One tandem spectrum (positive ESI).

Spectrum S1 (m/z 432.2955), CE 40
161.9554, 47
133.0863, 55 C6H13O3+
119.0858, 207 C9H11+
102.1281, 355 C6H16N+
89.0601, 119 C4H9O2+
88.1126, 999 C5H14N+
85.1017, 55 C6H13+
74.0970, 64 C4H12N+
60.0817, 203 C3H10N+
59.0615, 49
Result: Ion formula probably C22H42NO7+. This scan alone may not settle the call. Estimated probability 0.71. The spectrum may be mixed. RT = 18.5 min

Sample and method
Organism: Mus musculus
Mass spectrometer: Thermo Q Exactive Plus Orbitrap
Study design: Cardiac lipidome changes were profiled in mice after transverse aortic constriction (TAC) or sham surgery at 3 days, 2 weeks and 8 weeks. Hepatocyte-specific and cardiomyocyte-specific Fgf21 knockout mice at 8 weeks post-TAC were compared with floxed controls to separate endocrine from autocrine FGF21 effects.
Genotype: Fgf21 floxed control (wild type)
Time: 2 weeks post-surgery
Method: positive ion mode, reversed phase C18
Material: heart
Treatment: sham surgery (control)
Data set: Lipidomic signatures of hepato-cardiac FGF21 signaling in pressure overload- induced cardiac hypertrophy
